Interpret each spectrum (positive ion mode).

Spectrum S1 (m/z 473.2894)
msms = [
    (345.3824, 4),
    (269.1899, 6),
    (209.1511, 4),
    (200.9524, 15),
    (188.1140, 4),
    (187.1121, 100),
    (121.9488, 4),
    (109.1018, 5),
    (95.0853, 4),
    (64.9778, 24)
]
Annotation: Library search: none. Tentative formulas, best first: C28H41O6+, score 0.43. RT 411 s.

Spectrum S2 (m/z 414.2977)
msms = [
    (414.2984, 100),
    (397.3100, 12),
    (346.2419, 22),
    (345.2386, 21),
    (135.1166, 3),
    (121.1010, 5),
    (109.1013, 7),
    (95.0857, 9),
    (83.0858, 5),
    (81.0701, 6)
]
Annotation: Likely formula C24H41NO3 ([M+Na]+, ion C24H41NNaO3+). Class: Benzene and substituted derivatives. Another ion of the same compound would help confirm this. Estimated probability 0.92. RT 418 s.
Annotated peaks: m/z 414.2984 C24H41NNaO3+ precursor; m/z 135.1166 C10H15+; m/z 121.1010 C9H13+; m/z 109.1013 C8H13+; m/z 95.0857 C7H11+; m/z 83.0858 C6H11+; m/z 81.0701 C6H9+

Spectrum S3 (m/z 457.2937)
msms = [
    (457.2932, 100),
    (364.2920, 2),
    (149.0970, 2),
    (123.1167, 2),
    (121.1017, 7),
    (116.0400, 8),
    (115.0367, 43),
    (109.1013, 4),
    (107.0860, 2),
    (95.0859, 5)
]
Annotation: Tentative composition C28H41O5+. A better scan would help confirm this. RT 419 s.

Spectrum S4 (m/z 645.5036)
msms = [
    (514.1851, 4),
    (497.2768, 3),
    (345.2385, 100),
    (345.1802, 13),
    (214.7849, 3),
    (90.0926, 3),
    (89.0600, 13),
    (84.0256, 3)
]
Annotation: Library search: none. Tentative formulas, best first: C35H69N2O8+, score 0.19. Small ions: 89.0600 C4H9O2+. RT 419 s.

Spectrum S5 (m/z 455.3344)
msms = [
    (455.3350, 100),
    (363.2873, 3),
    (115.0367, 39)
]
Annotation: Likely formula C24H48O6 ([M+Na]+, ion C24H48NaO6+). Estimated probability 1.00. RT 420 s.
Annotated peaks: m/z 455.3350 C24H48NaO6+ precursor; m/z 363.2873 C21H40NaO3+ loss of C3H8O3; m/z 115.0367 C3H8NaO3+

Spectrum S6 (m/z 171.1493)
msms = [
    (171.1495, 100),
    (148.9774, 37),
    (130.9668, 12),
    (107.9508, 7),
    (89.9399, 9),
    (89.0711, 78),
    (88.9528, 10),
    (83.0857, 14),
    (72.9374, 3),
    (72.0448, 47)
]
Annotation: Tentatively 3-Cyclohexyl-1,1-dimethylurea, CN(C)C(=O)NC1CCCCC1 (C9H18N2O, [M+H]+). Estimated probability 0.57. RT 424 s.
Annotated peaks: m/z 171.1495 C9H19N2O+ precursor; m/z 89.0711 C3H9N2O+ loss of C6H10; m/z 83.0857 C6H11+ loss of C3H8N2O; m/z 72.0448 C3H6NO+ loss of C6H13N
Ranked candidates for C9H18N2O [M+H]+: 0.57 3-Cyclohexyl-1,1-dimethylurea, CN(C)C(=O)NC1CCCCC1; 0.43 not listed

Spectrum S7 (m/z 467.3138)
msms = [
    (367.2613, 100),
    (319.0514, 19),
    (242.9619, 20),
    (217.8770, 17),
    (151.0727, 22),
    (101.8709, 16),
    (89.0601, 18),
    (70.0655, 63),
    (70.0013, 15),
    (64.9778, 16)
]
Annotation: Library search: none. No formula scored well. Small ions: 89.0601 C4H9O2+, 70.0655 C4H8N+. RT 425 s.

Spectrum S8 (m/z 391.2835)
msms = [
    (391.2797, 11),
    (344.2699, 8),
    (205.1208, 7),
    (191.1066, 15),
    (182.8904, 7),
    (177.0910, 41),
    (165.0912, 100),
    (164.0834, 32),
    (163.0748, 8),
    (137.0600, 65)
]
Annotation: Ion formula C24H39O4+; adduct and structure open. Class: Steroids and steroid derivatives. A better scan would help confirm this. Estimated probability 0.91. RT 425 s.
Annotated peaks: m/z 191.1066 C12H15O2+; m/z 177.0910 C11H13O2+; m/z 165.0912 C10H13O2+; m/z 164.0834 C10H12O2+•; m/z 163.0748 C10H11O2+; m/z 137.0600 C8H9O2+
Ranked candidates for C24H38O4 [M+H]+: 0.07 CC(CCC(=O)O)C1CCC2C3CC(=O)C4CC(O)CCC4(C)C3CCC12C; 0.07 3a,7k-chenodeoxy-cholic-acid, CC(CCC(=O)O)C1CCC2C3C(=O)CC4CC(O)CCC4(C)C3CCC12C; 0.06 3alpha,12beta-Dihydroxy-5beta-chol-9(11)-en-24-oic Acid, CC(CCC(=O)O)C1CCC2C3CCC4CC(O)CCC4(C)C3=CC(O)C12C; 0.03 3beta-Hydroxy-11-oxo-5beta-cholan-24-oic Acid, CC(CCC(=O)O)C1CCC2C3CCC4CC(O)CCC4(C)C3C(=O)CC12C; 0.77 not listed

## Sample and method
Species: Rattus norvegicus
Mass spectrometer: Q Exactive
Preparation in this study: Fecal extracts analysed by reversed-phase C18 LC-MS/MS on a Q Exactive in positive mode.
Run details: treatment: prebiotic diet; material: feces; setting: normal light-dark cycle
Project: ONR Primary - Rat - fecal
